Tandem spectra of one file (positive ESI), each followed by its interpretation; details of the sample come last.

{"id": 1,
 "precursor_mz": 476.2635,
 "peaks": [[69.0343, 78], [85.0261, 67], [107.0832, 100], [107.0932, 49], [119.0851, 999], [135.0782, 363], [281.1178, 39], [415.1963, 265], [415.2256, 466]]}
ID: Fragments with one fitting formula: 119.0851 C9H11+, 69.0343 C4H5O+. tR 27.0 min.

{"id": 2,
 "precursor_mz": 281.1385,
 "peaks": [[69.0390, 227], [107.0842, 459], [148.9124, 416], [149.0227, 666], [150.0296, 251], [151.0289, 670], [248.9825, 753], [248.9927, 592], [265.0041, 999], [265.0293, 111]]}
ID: Tentative composition C15H21O5+. This spectrum alone may not be enough to confirm it. Much of the strong signal is not assigned to this ion. tR 27.0 min.

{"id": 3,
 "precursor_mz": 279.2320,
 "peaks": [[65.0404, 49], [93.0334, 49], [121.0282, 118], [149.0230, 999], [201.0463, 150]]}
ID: Tentative composition C18H31O2+. This spectrum alone may not be enough to confirm it. Much of the strong signal is not assigned to this ion. tR 27.1 min.

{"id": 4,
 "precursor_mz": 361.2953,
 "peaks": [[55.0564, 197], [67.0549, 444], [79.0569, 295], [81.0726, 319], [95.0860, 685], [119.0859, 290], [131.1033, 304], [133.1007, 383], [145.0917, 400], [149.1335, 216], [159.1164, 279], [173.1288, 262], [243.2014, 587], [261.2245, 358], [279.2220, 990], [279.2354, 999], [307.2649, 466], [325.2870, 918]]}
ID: Precursor loses 3 H2O to 307.2649. Fragments with one fitting formula: 149.1335 C11H17+, 119.0859 C9H11+, 95.0860 C7H11+, 67.0549 C5H7+. tR 27.8 min.

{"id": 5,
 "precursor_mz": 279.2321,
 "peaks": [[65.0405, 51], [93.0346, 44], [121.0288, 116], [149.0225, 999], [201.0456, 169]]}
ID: Tentative composition C18H31O2+. This spectrum alone may not be enough to confirm it. Much of the strong signal is not assigned to this ion. tR 27.6 min.

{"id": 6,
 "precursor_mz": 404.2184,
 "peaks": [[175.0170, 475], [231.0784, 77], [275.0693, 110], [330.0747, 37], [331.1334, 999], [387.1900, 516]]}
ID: Reads as metal adduct ion. Confidence 0.57. tR 26.8 min.

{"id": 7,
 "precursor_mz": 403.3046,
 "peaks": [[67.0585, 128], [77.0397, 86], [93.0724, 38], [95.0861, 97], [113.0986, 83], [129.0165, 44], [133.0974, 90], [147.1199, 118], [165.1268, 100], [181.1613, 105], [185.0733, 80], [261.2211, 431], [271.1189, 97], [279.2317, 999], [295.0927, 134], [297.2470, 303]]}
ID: Tentative composition C22H43O6+. Much of the strong signal is not assigned to this ion. tR 27.6 min.

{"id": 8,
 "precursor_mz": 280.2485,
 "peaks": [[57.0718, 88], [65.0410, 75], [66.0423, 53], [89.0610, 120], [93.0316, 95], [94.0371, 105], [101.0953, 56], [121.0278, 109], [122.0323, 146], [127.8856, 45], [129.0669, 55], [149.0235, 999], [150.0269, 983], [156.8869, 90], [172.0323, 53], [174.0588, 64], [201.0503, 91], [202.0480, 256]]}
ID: Tentative composition C14H34NO4+. tR 27.4 min.

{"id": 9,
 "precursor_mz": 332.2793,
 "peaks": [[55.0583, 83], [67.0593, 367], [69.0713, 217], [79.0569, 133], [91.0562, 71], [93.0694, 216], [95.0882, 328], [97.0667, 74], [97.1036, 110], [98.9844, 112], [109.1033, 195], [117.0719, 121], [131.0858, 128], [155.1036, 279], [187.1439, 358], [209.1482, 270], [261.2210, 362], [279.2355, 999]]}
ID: Tentative composition C18H38NO4+. Much of the strong signal is not assigned to this ion. tR 27.6 min.

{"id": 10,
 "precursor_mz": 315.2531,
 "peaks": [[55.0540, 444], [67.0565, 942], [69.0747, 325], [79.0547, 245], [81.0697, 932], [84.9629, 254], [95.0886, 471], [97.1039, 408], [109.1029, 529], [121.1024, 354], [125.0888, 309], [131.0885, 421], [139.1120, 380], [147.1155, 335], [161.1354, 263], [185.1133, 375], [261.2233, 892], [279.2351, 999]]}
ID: Ion formula C18H35O4+; adduct and structure open. A better scan would help confirm this. tR 27.6 min.

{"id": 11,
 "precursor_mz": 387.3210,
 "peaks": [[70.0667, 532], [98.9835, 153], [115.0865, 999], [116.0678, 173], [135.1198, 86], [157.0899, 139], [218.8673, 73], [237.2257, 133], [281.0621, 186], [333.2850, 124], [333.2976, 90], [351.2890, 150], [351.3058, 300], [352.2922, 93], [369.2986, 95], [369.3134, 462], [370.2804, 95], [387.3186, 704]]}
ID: Precursor loses H2O to 369.3134. Fragments with one fitting formula: 115.0865 C5H11N2O+. tR 27.8 min.

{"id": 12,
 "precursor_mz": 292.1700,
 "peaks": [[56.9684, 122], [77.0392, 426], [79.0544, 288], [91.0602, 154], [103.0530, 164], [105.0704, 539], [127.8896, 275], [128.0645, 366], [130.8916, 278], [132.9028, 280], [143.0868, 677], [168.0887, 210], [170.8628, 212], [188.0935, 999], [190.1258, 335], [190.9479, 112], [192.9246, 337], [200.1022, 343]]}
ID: Fragments with one fitting formula: 143.0868 C11H11+, 105.0704 C8H9+, 79.0544 C6H7+, 77.0392 C6H5+. tR 28.0 min.

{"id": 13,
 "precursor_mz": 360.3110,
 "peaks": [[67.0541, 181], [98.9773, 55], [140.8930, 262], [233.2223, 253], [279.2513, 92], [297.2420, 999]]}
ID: Ion C20H42NO4+, likely [M+NH4]+ of C20H38O4; structure open. Likely class: Fatty Acyls. Confidence 0.74. tR 27.4 min.
Chance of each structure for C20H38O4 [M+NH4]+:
- 18-ethoxy-18-oxooctadecanoic acid, CCOC(=O)CCCCCCCCCCCCCCCCC(=O)O (0.32)
- Diethyl hexadecanedioate, CCOC(=O)CCCCCCCCCCCCCCC(=O)OCC (0.13)
- Dimethyl octadecanedioate, COC(=O)CCCCCCCCCCCCCCCCC(=O)OC (0.05)
- none of these (0.50)
Peaks:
- 67.0541 C5H7+
- 297.2420 C18H33O3+ (C2H9NO lost)

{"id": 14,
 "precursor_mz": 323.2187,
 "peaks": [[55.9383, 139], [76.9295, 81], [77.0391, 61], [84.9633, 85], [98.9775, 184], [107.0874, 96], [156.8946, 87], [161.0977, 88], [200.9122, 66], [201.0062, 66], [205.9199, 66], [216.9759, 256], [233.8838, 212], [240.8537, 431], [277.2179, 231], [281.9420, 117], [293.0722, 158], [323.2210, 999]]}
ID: Fragments with one fitting formula: 77.0391 C6H5+. tR 27.9 min.

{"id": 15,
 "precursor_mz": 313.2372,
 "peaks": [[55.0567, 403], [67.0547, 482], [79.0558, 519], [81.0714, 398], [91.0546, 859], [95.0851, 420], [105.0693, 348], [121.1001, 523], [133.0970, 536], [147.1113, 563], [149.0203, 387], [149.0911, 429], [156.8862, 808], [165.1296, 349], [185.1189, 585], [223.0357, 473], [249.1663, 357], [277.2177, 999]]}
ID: Ion formula C18H33O4+; adduct and structure open. Much of the strong signal is not assigned to this ion. tR 27.1 min.

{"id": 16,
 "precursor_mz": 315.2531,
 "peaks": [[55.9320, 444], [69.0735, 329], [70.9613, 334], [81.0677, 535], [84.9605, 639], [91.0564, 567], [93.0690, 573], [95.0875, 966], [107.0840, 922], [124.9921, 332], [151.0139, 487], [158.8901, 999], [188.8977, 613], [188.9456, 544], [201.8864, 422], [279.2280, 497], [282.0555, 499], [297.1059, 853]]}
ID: Tentative composition C18H35O4+. tR 26.9 min.

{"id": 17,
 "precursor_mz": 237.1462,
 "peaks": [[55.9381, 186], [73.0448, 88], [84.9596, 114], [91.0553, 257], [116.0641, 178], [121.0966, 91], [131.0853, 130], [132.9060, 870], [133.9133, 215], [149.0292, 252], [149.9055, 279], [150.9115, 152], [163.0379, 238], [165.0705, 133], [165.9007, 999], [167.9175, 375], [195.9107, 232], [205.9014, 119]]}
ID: No confident match or formula. tR 26.8 min.

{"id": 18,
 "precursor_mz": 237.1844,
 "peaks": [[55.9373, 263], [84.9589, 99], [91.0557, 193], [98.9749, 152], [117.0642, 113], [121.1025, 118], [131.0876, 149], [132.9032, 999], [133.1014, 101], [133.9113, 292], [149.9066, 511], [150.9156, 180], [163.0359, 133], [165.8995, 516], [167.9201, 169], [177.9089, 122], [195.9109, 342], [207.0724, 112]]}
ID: Tentative composition C15H25O2+. Much of the strong signal is not assigned to this ion. tR 27.3 min.

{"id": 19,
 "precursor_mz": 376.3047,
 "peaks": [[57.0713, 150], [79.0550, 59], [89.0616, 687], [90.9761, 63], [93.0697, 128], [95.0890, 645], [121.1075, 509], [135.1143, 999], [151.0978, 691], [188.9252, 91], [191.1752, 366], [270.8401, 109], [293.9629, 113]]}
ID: Fragments with one fitting formula: 93.0697 C7H9+, 79.0550 C6H7+. tR 27.6 min.

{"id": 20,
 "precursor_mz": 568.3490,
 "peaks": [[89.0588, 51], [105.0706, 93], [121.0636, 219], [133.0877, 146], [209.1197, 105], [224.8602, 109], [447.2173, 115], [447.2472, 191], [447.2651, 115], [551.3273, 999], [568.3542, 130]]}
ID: Fragments with one fitting formula: 105.0706 C8H9+, 89.0588 C4H9O2+. tR 27.6 min.

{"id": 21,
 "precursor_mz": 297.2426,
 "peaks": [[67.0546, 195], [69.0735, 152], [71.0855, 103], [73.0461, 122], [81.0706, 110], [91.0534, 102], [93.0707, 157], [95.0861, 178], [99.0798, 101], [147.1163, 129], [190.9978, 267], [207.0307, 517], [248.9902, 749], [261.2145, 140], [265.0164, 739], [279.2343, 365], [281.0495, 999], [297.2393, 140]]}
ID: Tentative composition C18H33O3+. Much of the strong signal is not assigned to this ion. tR 27.5 min.

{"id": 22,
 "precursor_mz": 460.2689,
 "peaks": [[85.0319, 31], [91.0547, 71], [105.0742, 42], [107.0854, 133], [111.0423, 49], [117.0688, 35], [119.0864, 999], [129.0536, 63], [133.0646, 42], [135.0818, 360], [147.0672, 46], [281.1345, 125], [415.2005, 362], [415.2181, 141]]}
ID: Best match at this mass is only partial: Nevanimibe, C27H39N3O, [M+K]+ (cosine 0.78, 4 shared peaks). Fragments with one fitting formula: 135.0818 C9H11O+, 119.0864 C9H11+, 107.0854 C8H11+, 91.0547 C7H7+. tR 27.0 min.

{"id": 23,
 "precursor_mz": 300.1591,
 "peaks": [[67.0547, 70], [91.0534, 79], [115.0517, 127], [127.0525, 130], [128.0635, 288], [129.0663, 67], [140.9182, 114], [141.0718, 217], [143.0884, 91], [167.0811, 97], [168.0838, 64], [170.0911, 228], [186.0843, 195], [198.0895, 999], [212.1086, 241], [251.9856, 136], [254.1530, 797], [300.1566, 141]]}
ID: Ion formula C18H22NO3+; adduct and structure open. A better scan would help confirm this. tR 27.5 min.

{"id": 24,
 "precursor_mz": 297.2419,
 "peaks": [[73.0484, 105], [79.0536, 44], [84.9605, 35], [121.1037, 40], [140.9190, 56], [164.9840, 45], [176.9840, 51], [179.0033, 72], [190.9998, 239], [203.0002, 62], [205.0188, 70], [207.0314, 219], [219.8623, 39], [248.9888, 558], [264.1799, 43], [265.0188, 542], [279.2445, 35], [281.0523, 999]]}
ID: Reads as siloxane background ion. Confidence 0.95. tR 27.0 min.

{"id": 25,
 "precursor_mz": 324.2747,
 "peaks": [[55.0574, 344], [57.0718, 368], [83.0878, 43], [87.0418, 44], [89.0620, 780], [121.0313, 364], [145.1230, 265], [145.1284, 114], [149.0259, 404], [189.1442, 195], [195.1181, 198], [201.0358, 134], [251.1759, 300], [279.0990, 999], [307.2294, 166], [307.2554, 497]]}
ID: Tentative composition C16H38NO5+. Much of the strong signal is not assigned to this ion. tR 27.2 min.

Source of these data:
Source given for the study: vinegar
Instrument: Agilent 5977B,  TripleTOF5600
Material: commercial vinegar
Project: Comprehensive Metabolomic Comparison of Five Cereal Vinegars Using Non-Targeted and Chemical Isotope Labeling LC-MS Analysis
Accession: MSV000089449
